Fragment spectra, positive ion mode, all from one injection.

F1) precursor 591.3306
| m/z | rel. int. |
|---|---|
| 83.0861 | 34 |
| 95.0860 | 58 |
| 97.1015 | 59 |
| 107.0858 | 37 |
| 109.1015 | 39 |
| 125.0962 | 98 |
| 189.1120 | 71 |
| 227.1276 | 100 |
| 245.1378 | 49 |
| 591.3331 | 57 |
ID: By mass alone: 109.1015 C8H13+, 107.0858 C8H11+, 97.1015 C7H13+, 95.0860 C7H11+, 83.0861 C6H11+. Elutes at 266 s.

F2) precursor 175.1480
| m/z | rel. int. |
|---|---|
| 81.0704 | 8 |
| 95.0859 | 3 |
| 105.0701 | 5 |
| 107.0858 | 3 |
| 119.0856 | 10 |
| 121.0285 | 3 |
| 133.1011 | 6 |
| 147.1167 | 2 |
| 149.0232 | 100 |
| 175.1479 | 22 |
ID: Ion formula C13H19+; adduct and structure open. Another ion of the same compound would help confirm this. Some main peaks are unassigned, so the spectrum may be mixed. Elutes at 266 s.

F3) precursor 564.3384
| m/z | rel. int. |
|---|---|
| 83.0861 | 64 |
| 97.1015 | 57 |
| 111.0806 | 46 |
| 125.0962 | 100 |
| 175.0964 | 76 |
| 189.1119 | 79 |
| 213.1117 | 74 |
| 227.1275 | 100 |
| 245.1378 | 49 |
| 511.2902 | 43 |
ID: Ion formula probably C27H50NO11+. Elutes at 267 s.
Assigned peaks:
- m/z 511.2902 C27H43O9+ (loss of 2 H2O + NH3)
- m/z 245.1378 C12H21O5+
- m/z 227.1275 C12H19O4+
- m/z 213.1117 C11H17O4+
- m/z 189.1119 C9H17O4+
- m/z 175.0964 C8H15O4+
- m/z 111.0806 C7H11O+
- m/z 97.1015 C7H13+
- m/z 83.0861 C6H11+

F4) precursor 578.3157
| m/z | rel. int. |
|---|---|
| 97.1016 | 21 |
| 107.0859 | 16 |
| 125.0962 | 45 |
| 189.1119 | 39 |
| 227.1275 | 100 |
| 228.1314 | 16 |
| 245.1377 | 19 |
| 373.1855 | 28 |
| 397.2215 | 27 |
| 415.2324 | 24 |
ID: Ion formula probably C27H48NO12+. Elutes at 267 s.
Assigned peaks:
- m/z 415.2324 C21H35O8+
- m/z 397.2215 C21H33O7+
- m/z 373.1855 C18H29O8+
- m/z 245.1377 C12H21O5+
- m/z 227.1275 C12H19O4+
- m/z 189.1119 C9H17O4+
- m/z 107.0859 C8H11+
- m/z 97.1016 C7H13+

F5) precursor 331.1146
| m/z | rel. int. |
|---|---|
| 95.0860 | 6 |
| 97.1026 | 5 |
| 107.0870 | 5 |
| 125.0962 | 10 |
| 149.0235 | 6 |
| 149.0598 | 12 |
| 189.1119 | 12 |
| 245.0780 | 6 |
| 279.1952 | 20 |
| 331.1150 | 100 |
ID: Likely formula C16H20O6 ([M+Na]+, ion C16H20NaO6+). Likely class: Benzene and substituted derivatives. Another ion of the same compound would help confirm this. Estimated probability 0.92. Elutes at 267 s.
Assigned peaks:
- m/z 331.1150 C16H20NaO6+ (precursor)
- m/z 245.0780 C12H14NaO4+ (loss of C4H6O2)
- m/z 189.1119 C9H17O4+
- m/z 149.0598 C9H9O2+
- m/z 149.0235 C8H5O3+
- m/z 95.0860 C7H11+

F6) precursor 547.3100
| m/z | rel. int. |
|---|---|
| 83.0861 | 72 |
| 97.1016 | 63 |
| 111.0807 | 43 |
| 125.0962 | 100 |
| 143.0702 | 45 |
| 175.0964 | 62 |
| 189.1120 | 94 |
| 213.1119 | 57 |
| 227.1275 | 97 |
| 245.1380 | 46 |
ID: Ion formula probably C27H47O11+. Elutes at 268 s.
Assigned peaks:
- m/z 245.1380 C12H21O5+
- m/z 227.1275 C12H19O4+
- m/z 213.1119 C11H17O4+
- m/z 189.1120 C9H17O4+
- m/z 175.0964 C8H15O4+
- m/z 143.0702 C7H11O3+
- m/z 111.0807 C7H11O+
- m/z 97.1016 C7H13+
- m/z 83.0861 C6H11+

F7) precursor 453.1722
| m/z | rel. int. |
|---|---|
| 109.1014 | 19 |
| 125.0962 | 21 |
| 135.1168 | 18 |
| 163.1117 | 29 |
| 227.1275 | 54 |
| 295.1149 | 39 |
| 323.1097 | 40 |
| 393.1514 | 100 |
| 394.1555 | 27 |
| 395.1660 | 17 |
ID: Neutral losses: C2H4O2 to 393.1514. By mass alone: 163.1117 C11H15O+, 135.1168 C10H15+, 109.1014 C8H13+. Elutes at 269 s.

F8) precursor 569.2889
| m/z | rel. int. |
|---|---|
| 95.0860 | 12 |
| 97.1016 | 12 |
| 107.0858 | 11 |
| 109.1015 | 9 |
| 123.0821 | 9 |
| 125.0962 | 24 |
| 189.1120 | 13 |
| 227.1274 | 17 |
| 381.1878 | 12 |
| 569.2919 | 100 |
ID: By mass alone: 109.1015 C8H13+, 107.0858 C8H11+, 97.1016 C7H13+, 95.0860 C7H11+. Elutes at 269 s.

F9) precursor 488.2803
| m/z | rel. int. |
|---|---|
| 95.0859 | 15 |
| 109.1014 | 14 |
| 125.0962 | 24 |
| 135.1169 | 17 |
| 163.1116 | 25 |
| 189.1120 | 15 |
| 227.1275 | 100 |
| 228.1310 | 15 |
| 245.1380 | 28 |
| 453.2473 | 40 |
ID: By mass alone: 163.1116 C11H15O+, 135.1169 C10H15+, 109.1014 C8H13+, 95.0859 C7H11+. Elutes at 269 s.

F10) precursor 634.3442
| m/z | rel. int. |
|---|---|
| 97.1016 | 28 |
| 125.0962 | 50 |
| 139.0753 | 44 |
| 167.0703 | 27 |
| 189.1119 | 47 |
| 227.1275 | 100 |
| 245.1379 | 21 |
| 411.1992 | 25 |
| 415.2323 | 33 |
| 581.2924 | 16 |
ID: Ion formula probably C30H52NO13+. Estimated probability 0.69. Elutes at 270 s.
Assigned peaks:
- m/z 415.2323 C21H35O8+
- m/z 245.1379 C12H21O5+
- m/z 227.1275 C12H19O4+
- m/z 189.1119 C9H17O4+
- m/z 167.0703 C9H11O3+
- m/z 139.0753 C8H11O2+
- m/z 97.1016 C7H13+

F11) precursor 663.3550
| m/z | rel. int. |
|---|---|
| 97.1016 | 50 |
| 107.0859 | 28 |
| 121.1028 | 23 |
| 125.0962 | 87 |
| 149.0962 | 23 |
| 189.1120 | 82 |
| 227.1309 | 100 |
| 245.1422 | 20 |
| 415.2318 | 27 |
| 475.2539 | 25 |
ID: Likely formula C32H54O14 ([M+H]+, ion C32H55O14+). Estimated probability 0.89. Elutes at 270 s.
Assigned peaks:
- m/z 475.2539 C23H39O10+
- m/z 415.2318 C21H35O8+
- m/z 189.1120 C9H17O4+
- m/z 149.0962 C10H13O+
- m/z 107.0859 C8H11+
- m/z 97.1016 C7H13+

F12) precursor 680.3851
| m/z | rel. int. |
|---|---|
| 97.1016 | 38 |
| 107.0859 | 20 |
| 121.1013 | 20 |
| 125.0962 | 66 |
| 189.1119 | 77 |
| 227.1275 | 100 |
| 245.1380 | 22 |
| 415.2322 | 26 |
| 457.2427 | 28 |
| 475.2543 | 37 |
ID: Ion formula probably C32H58NO14+. Elutes at 270 s.
Assigned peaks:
- m/z 475.2543 C23H39O10+
- m/z 457.2427 C23H37O9+
- m/z 415.2322 C21H35O8+
- m/z 245.1380 C12H21O5+
- m/z 227.1275 C12H19O4+
- m/z 189.1119 C9H17O4+
- m/z 107.0859 C8H11+
- m/z 97.1016 C7H13+

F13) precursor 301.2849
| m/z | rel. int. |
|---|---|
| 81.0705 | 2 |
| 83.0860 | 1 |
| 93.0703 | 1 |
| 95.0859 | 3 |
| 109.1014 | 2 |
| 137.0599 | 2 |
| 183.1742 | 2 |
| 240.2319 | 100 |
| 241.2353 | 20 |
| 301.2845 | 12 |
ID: [M+H]+ of C17H36N2O2; probably lauramidopropyl dimethylamine oxide, CCCCCCCCCCCC(=O)NCCC[N+](C)(C)[O-] or a near isomer. Likely class: Fatty Acyls. Estimated probability 0.76. Elutes at 270 s.
Assigned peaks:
- m/z 301.2845 C17H37N2O2+ (precursor)
- m/z 240.2319 C15H30NO+ (loss of C2H7NO)
Chance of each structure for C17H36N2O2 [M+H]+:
- lauramidopropyl dimethylamine oxide, CCCCCCCCCCCC(=O)NCCC[N+](C)(C)[O-] (76%)
- other (24%)

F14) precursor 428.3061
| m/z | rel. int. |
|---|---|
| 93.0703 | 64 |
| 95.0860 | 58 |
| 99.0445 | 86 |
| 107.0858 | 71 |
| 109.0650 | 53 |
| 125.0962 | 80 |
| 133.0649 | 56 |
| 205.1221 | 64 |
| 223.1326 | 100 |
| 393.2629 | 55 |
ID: By mass alone: 109.0650 C7H9O+, 107.0858 C8H11+, 99.0445 C5H7O2+, 95.0860 C7H11+, 93.0703 C7H9+. Elutes at 271 s.

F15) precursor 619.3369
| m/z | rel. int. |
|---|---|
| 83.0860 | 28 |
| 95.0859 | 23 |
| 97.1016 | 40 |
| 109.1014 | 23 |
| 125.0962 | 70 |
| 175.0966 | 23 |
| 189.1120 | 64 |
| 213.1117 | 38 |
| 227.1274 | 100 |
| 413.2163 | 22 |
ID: By mass alone: 109.1014 C8H13+, 97.1016 C7H13+, 95.0859 C7H11+, 83.0860 C6H11+. Elutes at 271 s.

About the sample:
Organism listed for the study: Bike
Mass spectrometer: Q Exactive
Preparation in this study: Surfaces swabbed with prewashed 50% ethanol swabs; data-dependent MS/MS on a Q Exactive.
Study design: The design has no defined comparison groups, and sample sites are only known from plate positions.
Setting: bike and helmet surfaces
Extract: 50% ethanol swab
Material: swab of bike, helmet or lock surface
Title: Wide MS Course Human Habitat Group 1
Accession: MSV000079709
